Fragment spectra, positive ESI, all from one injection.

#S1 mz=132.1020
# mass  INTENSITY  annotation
51.022  8  C4H3+ (loss of C2H11NO2)
57.056  5
69.068  7
77.038  12
81.000  4
86.096  100  C5H12N+ (loss of CH2O2)
88.013  15
103.054  12
104.012  5
104.057  5
What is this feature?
Likely formula C6H13NO2 ([M+H]+, ion C6H14NO2+). A better scan would help confirm this. (p = 0.90). It comes off at 4.0 min.
Ranked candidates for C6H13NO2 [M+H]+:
Leucine, CC(C)CC(N)C(=O)O: 31%
Norleucine, CCCCC(N)C(=O)O: 4%
none of these: 65%

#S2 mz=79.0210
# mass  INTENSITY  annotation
46.993  10
48.975  6  HOS+ (loss of C2H6)
50.015  2
60.986  3
61.010  18  C2H5S+ (loss of H2O)
62.018  7
63.997  100
79.021  29  C2H7OS+ precursor
What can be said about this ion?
Likely Dimethyl sulfoxide, C[S+](C)[O-] (C2H6OS, [M+H]+). (p = 0.78). It comes off at 4.0 min.
Ranked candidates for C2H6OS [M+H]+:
Dimethyl sulfoxide, C[S+](C)[O-]: 78%
none of these: 22%

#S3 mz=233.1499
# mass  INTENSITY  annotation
56.049  10  C3H6N+
70.064  15
74.060  100  C3H8NO+
86.096  42  C5H12N+
108.064  13
132.102  11  C6H14NO2+
144.062  20
187.146  16
190.993  10
215.133  9
What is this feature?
Likely formula C10H20N2O4 ([M+H]+, ion C10H21N2O4+). Class: Carboxylic acids and derivatives. (p = 0.78). It comes off at 4.0 min.

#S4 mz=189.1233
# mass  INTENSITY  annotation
69.071  13  C5H9+
74.061  6  C3H8NO+
84.079  8
86.096  100  C5H12N+
117.056  8
118.067  15
132.102  14  C6H14NO2+ (loss of C2H3NO)
143.118  7  C7H15N2O+ (loss of CH2O2)
169.077  8
171.093  30
What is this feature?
Likely formula C8H16N2O3 ([M+H]+, ion C8H17N2O3+). Class: Carboxylic acids and derivatives. (p = 0.87). It comes off at 4.0 min.
Ranked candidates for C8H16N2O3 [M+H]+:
Gly-Ile, CCC(C)C(NC(=O)CN)C(=O)O: 18%
none of these: 82%

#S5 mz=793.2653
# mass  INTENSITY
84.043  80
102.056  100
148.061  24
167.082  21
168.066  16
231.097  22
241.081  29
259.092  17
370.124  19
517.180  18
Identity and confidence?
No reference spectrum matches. No confident formula. Small ions: 168.066 C8H10NO3+, 167.082 C8H11N2O2+, 102.056 C4H8NO2+. It comes off at 4.1 min.

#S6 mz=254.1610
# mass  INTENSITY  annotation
70.064  15  C4H8N+
98.060  5  C5H8NO+
125.072  6  C6H9N2O+
167.118  5  C9H15N2O+ (loss of C2H5N3O)
194.129  8  C10H16N3O+ (loss of CH4N2O)
195.113  100  C10H15N2O2+ (loss of CH5N3)
196.116  11
237.135  3
254.161  50  C11H20N5O2+ precursor
Annotation?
[M+H]+ of C11H19N5O2; a weak lead is Verpacamide A, NC(N)=NCCCC1NC(=O)C2CCCN2C1=O or something close to it. Class: Carboxylic acids and derivatives. (p = 0.60). It comes off at 4.1 min.
Ranked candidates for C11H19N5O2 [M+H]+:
Verpacamide A, NC(N)=NCCCC1NC(=O)C2CCCN2C1=O: 60%
none of these: 40%

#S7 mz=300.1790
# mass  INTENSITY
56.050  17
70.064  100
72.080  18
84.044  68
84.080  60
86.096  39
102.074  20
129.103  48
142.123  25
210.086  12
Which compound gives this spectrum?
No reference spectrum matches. No confident formula. Small ions: 142.123 C8H16NO+, 86.096 C5H12N+, 84.080 C5H10N+, 84.044 C4H6NO+, 56.050 C3H6N+. Commonly read as 86.096 (leucine or isoleucine immonium), 84.080 (lysine or pipecolate immonium), 84.044 (glutamate or glutamine fragment), though other structures fit. It comes off at 4.1 min.

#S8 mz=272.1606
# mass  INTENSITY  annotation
70.065  100  C4H8N+
72.081  10  C4H10N+
84.043  5
84.081  7  C5H10N+
86.097  5  C5H12N+
87.055  5  C3H7N2O+
127.087  51  C6H11N2O+
155.081  13  C7H11N2O2+
156.084  7
215.140  28  C10H19N2O3+ (loss of C2H3NO)
What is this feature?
[M+H]+ of C12H21N3O4; a weak lead is Gly-Pro-Val, CC(C)C(NC(=O)C1CCCN1C(=O)CN)C(=O)O or something close to it. Class: Polypeptides. (p = 0.51). It comes off at 4.2 min.
Ranked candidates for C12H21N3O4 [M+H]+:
Gly-Pro-Val, CC(C)C(NC(=O)C1CCCN1C(=O)CN)C(=O)O: 51%
none of these: 49%

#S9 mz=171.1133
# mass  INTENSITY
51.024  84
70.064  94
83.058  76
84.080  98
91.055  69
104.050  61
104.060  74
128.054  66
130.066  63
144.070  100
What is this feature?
Ion formula probably C8H15N2O2+. Possibly formed in the source. Much of the strong signal is not assigned to this ion. It comes off at 4.2 min.

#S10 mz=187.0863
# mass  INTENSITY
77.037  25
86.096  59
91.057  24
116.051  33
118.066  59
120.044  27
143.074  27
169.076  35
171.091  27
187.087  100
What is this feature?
Ion formula C11H11N2O+; adduct and structure open. A better scan would help confirm this. It comes off at 4.2 min.

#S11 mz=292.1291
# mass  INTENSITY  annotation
56.049  8  C3H6N+
84.044  45  C4H6NO+
91.054  65  C7H7+
107.050  84  C7H7O+
119.049  11  C8H7O+
136.076  100  C8H10NO+
137.080  14
247.107  44
248.111  8
275.103  8  C14H15N2O4+ (loss of NH3)
Identity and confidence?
Likely formula C14H17N3O4 ([M+H]+, ion C14H18N3O4+). Class: Carboxylic acids and derivatives. (p = 0.80). It comes off at 4.3 min.

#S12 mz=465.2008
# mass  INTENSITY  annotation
56.049  100  C3H6N+
74.059  72  C3H8NO+
113.072  29
120.047  27  C4H10NOS+
125.072  37  C6H9N2O+
130.086  59  C6H12NO2+
148.042  30  C5H10NO2S+
185.096  30  C13H13O+
263.107  48  C10H19N2O4S+
332.130  29
Which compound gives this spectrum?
Likely formula C18H32N4O8S ([M+H]+, ion C18H33N4O8S+). Class: Polypeptides. A better scan would help confirm this. (p = 0.87). It comes off at 4.3 min.
Ranked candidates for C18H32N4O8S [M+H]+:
CC(O)C(N)C(=O)NC(C(=O)NC(CCS(C)=O)C(=O)N1CCCC1C(=O)O)C(C)O (in silico): 11%
none of these: 89%

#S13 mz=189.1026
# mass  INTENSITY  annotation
56.049  29  C3H6N+
77.038  26  C6H5+
89.038  32  C7H5+
91.056  29
116.051  28
117.060  22
118.065  100  C8H8N+ (loss of C3H5NO)
129.058  35  C9H7N+•
154.066  39  C11H8N+ (loss of H2O + NH3)
187.089  42
Annotation?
Likely formula C11H12N2O ([M+H]+, ion C11H13N2O+). (p = 0.87). It comes off at 4.3 min.
Ranked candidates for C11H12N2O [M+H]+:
Antipyrine, Cc1cc(=O)n(-c2ccccc2)n1C: 34%
none of these: 66%

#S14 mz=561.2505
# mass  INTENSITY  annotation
70.065  61  C4H8N+
87.058  13
102.056  12  C4H8NO2+
131.082  36  C5H11N2O2+
155.083  12  C7H11N2O2+
187.073  16  C8H7N6+
216.099  21  C8H14N3O4+
217.118  100  C9H17N2O4+
272.164  14
317.145  10
What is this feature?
Likely formula C22H36N6O11 ([M+H]+, ion C22H37N6O11+). (p = 0.79). It comes off at 4.4 min.

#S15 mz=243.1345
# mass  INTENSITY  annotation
70.065  66  C4H8N+
77.038  35
84.044  73  C4H6NO+
84.082  21  C5H10N+
86.096  100  C5H12N+
120.081  53  C8H10N+
121.065  71  C8H9O+
129.103  20  C6H13N2O+
132.102  25  C6H14NO2+
197.129  34  C10H17N2O2+ (loss of CH2O2)
Annotation?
Ion formula probably C11H19N2O4+. A better scan would help confirm this. (p = 0.82). It comes off at 4.4 min.

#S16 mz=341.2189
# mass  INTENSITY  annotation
56.050  10  C3H6N+
70.065  100  C4H8N+
84.044  10  C4H6NO+
126.055  11  C6H8NO2+
134.032  13
179.120  10
193.096  10
224.141  9
244.165  13  C11H22N3O3+ (loss of C5H7NO)
272.169  10
Annotation?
[M+H]+ of C16H28N4O4; a weak lead is prolylprolyllysine, NCCCCC(NC(=O)C1CCCN1C(=O)C1CCCN1)C(=O)O or something close to it. A better scan would help confirm this. (p = 0.68). It comes off at 4.4 min.
Ranked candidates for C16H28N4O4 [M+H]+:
prolylprolyllysine, NCCCCC(NC(=O)C1CCCN1C(=O)C1CCCN1)C(=O)O: 18%
Pro-Lys-Pro, NCCCCC(NC(=O)C1CCCN1)C(=O)N1CCCC1C(=O)O: 8%
none of these: 74%

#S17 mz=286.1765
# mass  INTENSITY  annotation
70.065  100  C4H8N+
71.068  9
72.081  13  C4H10N+
84.044  9  C4H6NO+
84.080  22  C5H10N+
86.096  47  C5H12N+
112.113  9  C7H14N+
129.102  8  C6H13N2O+
147.114  7
183.150  10  C10H19N2O+
Annotation?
Likely formula C13H23N3O4 ([M+H]+, ion C13H24N3O4+). Class: Carboxylic acids and derivatives. (p = 0.84). It comes off at 4.4 min.
Ranked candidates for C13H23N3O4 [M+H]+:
Pro-Ile-Gly, CCC(C)C(NC(=O)C1CCCN1)C(=O)NCC(=O)O: 20%
Pro-Gly-Ile, CCC(C)C(NC(=O)CNC(=O)C1CCCN1)C(=O)O: 11%
none of these: 69%

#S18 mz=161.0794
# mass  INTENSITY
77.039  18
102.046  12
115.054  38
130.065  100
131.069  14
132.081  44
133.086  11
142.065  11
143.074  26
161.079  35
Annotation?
Likely formula C10H9NO ([M+H]+, ion C10H10NO+). What was isolated is the M+1 isotope of that ion. (p = 0.70). It comes off at 4.5 min.

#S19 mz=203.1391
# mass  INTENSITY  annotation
51.023  8  C4H3+
84.081  19  C5H10N+
84.960  10
86.096  100  C5H12N+
128.049  9
132.102  37  C6H14NO2+ (loss of C3H5NO)
157.075  9
160.966  9
185.071  75
186.073  17
Annotation?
Likely formula C9H18N2O3 ([M+H]+, ion C9H19N2O3+). Class: Carboxylic acids and derivatives. (p = 0.79). It comes off at 4.5 min.
Ranked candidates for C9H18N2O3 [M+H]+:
H-Beta-Ala-Leu-OH, CC(C)CC(NC(=O)CCN)C(=O)O: 14%
Ala-Ile, CCC(C)C(NC(=O)C(C)N)C(=O)O: 11%
Ala-Leu, CC(C)CC(NC(=O)C(C)N)C(=O)O: 9%
none of these: 66%

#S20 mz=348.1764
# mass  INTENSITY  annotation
72.080  15
74.060  38  C3H8NO+
84.044  63  C4H6NO+
84.083  14
86.095  55
102.055  34  C4H8NO2+
118.086  14  C5H12NO2+
140.072  21
148.061  13  C5H10NO4+
203.103  100  C8H15N2O4+
Best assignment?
Ion formula probably C14H26N3O7+. (p = 0.60). It comes off at 4.6 min.
Ranked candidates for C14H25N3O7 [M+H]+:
Thr-Glu-Val, CC(C)C(NC(=O)C(CCC(=O)O)NC(=O)C(N)C(C)O)C(=O)O: 20%
Glu-Thr-Val, CC(C)C(NC(=O)C(NC(=O)C(N)CCC(=O)O)C(C)O)C(=O)O: 4%
none of these: 76%

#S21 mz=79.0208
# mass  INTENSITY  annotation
46.994  5  CH3S+ (loss of CH4O)
48.974  5  HOS+ (loss of C2H6)
60.974  4
61.010  13  C2H5S+ (loss of H2O)
62.018  5
62.989  7  CH3OS+ (loss of CH4)
63.997  100
64.022  2
79.021  40  C2H7OS+ precursor
What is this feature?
Likely Dimethyl sulfoxide, C[S+](C)[O-] (C2H6OS, [M+H]+). (p = 0.78). It comes off at 4.6 min.
Ranked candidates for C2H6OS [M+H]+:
Dimethyl sulfoxide, C[S+](C)[O-]: 78%
none of these: 22%

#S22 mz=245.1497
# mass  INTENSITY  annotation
58.064  100  C3H8N+
70.065  55  C4H8N+
86.095  30
102.091  40  C5H12NO+
110.024  27  C5H4NO2+
116.070  75  C5H10NO2+
120.080  60  C8H10N+
141.102  26  C7H13N2O+
171.077  27  C7H11N2O3+ (loss of C4H10O)
227.140  33  C11H19N2O3+ (loss of H2O)
Best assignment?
Likely formula C11H20N2O4 ([M+H]+, ion C11H21N2O4+). (p = 0.77). It comes off at 4.6 min.
Ranked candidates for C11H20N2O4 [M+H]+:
NC1C2COC(O2)C(N2CCCC2CO)C1O: 5%
CC(O)C(C)C(N)C(=O)N1CCCC1C(=O)O (in silico): 5%
none of these: 90%

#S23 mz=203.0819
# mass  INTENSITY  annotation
51.024  13  C4H3+
77.038  25  C6H5+
82.029  14  C4H4NO+
86.095  55
105.046  16  C6H5N2+ (loss of C5H6O2)
106.073  13
120.082  16
130.066  15
185.071  100  C11H9N2O+ (loss of H2O)
203.083  25  C11H11N2O2+ precursor
Best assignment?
Tentatively Vasicinone, O=c1c2ccccc2nc2n1CCC2O (C11H10N2O2, [M+H]+). Class: Diazanaphthalenes. (p = 0.61). It comes off at 4.6 min.
Ranked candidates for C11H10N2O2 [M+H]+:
Vasicinone, O=c1c2ccccc2nc2n1CCC2O: 61%
none of these: 39%

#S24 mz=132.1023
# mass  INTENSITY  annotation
56.050  16  C3H6N+ (loss of C3H8O2)
62.982  7
68.941  8
69.069  21  C5H9+ (loss of CH5NO2)
70.063  10
84.047  9
84.959  6
86.096  100  C5H12N+ (loss of CH2O2)
88.014  18
113.024  7
What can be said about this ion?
Likely formula C6H13NO2 ([M+H]+, ion C6H14NO2+). A better scan would help confirm this. (p = 0.89). It comes off at 4.7 min.
Ranked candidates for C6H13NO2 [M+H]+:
Leucine, CC(C)CC(N)C(=O)O: 28%
Isoleucine, CCC(C)C(N)C(=O)O: 5%
Norleucine, CCCCC(N)C(=O)O: 3%
none of these: 64%

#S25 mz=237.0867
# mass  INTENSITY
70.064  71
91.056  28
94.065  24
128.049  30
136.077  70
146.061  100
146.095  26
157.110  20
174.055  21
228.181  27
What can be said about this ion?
Ion formula C11H13N2O4+; adduct and structure open. A better scan would help confirm this. It comes off at 4.7 min.

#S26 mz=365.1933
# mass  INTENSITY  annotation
74.061  13  C3H8NO+
84.043  30
93.045  11  C5H5N2+
110.072  100  C5H8N3+
166.061  11  C7H8N3O2+
176.081  18  C7H8N6+•
177.085  16
221.104  73  C10H13N4O2+
222.110  12
249.100  99
Identity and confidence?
Ion formula probably C16H25N6O4+. (p = 0.58). It comes off at 4.7 min.
Ranked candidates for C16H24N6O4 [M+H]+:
CC(C)C(NC(=O)C(Cc1cnc[nH]1)NC(=O)C1CCC(=O)N1)C(N)=O: 20%
NC(O)C1CCCN1C(=O)C(Cc1cnc[nH]1)NC(=O)C1CCC(=O)N1: 5%
CCCC(NC(=O)C(Cc1cnc[nH]1)NC(=O)C1CCC(=O)N1)C(N)=O: 5%
none of these: 70%

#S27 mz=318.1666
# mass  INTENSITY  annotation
69.069  10  C5H9+
70.064  10
72.080  46
84.043  17
86.097  100  C5H12N+
87.099  11
143.119  32
148.060  15  C5H10NO4+
185.165  15  C10H21N2O+
215.139  12  C10H19N2O3+
What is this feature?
Likely formula C13H23N3O6 ([M+H]+, ion C13H24N3O6+). Class: Polypeptides. A better scan would help confirm this. (p = 0.93). It comes off at 4.7 min.
Ranked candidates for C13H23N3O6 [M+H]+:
Gly-Ile-Glu, CCC(C)C(NC(=O)CN)C(=O)NC(CCC(=O)O)C(=O)O: 40%
none of these: 60%

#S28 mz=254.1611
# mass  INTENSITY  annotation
70.065  42  C4H8N+
98.060  10  C5H8NO+
110.071  4
122.096  7  C8H12N+
125.071  17  C6H9N2O+
167.119  6  C9H15N2O+ (loss of C2H5N3O)
194.131  8
195.113  100  C10H15N2O2+ (loss of CH5N3)
196.116  10
254.162  26  C11H20N5O2+ precursor
Annotation?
[M+H]+ of C11H19N5O2; a weak lead is Verpacamide A, NC(N)=NCCCC1NC(=O)C2CCCN2C1=O or something close to it. Class: Carboxylic acids and derivatives. (p = 0.51). It comes off at 4.7 min.
Ranked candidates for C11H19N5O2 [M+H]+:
Verpacamide A, NC(N)=NCCCC1NC(=O)C2CCCN2C1=O: 51%
none of these: 49%

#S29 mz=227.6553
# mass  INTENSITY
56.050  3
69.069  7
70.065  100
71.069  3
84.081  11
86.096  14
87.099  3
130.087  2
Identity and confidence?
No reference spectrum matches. No confident formula. It comes off at 4.7 min.

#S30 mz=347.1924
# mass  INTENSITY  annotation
74.061  17  C3H8NO+
84.044  36  C4H6NO+
86.096  100  C5H12N+
87.054  10  C3H7N2O+
120.066  10  C4H10NO3+
203.102  32  C8H15N2O4+
211.106  10
216.098  16  C8H14N3O4+
217.082  17  C8H13N2O5+
234.108  17  C8H16N3O5+
What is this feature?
[M+H]+ of C14H26N4O6; a weak lead is Ile-Asn-Thr, CCC(C)C(N)C(=O)NC(CC(N)=O)C(=O)NC(C(=O)O)C(C)O or something close to it. Class: Polypeptides. (p = 0.52). It comes off at 4.8 min.
Ranked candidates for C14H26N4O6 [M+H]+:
Ile-Asn-Thr, CCC(C)C(N)C(=O)NC(CC(N)=O)C(=O)NC(C(=O)O)C(C)O: 38%
none of these: 62%

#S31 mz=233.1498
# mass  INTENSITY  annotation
56.049  19  C3H6N+
57.032  13
58.065  7  C3H8N+
74.060  100  C3H8NO+
84.043  7  C4H6NO+
86.095  12
120.080  8  C8H10N+
132.102  15  C6H14NO2+
180.052  6
187.087  7
Which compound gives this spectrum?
Likely formula C10H20N2O4 ([M+H]+, ion C10H21N2O4+). Class: Carboxylic acids and derivatives. (p = 0.92). It comes off at 4.8 min.
Ranked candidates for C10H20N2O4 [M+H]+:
Threonylleucine, CC(C)CC(NC(=O)C(N)C(C)O)C(=O)O: 30%
Thr-Ile, CCC(C)C(NC(=O)C(N)C(C)O)C(=O)O: 10%
none of these: 60%

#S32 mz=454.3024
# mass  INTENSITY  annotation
70.065  100  C4H8N+
84.045  15  C4H6NO+
86.096  24  C5H12N+
183.149  23  C10H19N2O+
184.152  19
211.143  39  C9H17N5O+•
212.149  17
244.167  30  C11H22N3O3+
341.219  41  C16H29N4O4+
345.688  12
Best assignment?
Ion formula probably C22H40N5O5+. (p = 0.84). It comes off at 4.8 min.

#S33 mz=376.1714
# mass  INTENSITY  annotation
72.081  54  C4H10N+
84.044  100  C4H6NO+
86.096  88  C5H12N+
102.055  68  C4H8NO2+
118.086  79  C5H12NO2+
147.075  22
183.111  22
213.086  23
229.118  52  C10H17N2O4+
231.099  32
What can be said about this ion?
[M+H]+ of C15H25N3O8; a weak lead is Glu-Glu-Val, CC(C)C(NC(=O)C(CCC(=O)O)NC(=O)C(N)CCC(=O)O)C(=O)O or something close to it. Class: Polypeptides. (p = 0.54). It comes off at 4.8 min.
Ranked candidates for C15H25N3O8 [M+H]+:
Glu-Glu-Val, CC(C)C(NC(=O)C(CCC(=O)O)NC(=O)C(N)CCC(=O)O)C(=O)O: 54%
none of these: 46%

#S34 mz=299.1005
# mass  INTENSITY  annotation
70.029  15  C3H4NO+
70.065  13  C4H8N+
84.043  19
86.096  100  C5H12N+
98.986  15
126.091  16  C7H12NO+
132.103  17  C6H14NO2+
155.117  49  C8H15N2O+
173.130  33
201.124  67  C9H17N2O3+ (loss of H3PO4)
Identity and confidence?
Likely formula C9H19N2O7P ([M+H]+, ion C9H20N2O7P+). Class: Carboxylic acids and derivatives. (p = 0.90). It comes off at 4.8 min.
Ranked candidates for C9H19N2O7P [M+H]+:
CC(C)CC(NC(=O)C(N)COP(=O)(O)O)C(=O)O (in silico): 7%
CCC(C)C(NC(=O)C(N)COP(=O)(O)O)C(=O)O (in silico): 4%
none of these: 89%

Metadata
Source: Pseudomonas aeruginosa
MS platform: timsTOF Pro
Sample metadata: strain: isolate CH2690; medium: LB medium; method: reversed-phase C18 LC-MS, ESI positive, timsTOF Pro; extract: methanol; time: grown to OD600 about 2; material: bacterial cell pellet
Study: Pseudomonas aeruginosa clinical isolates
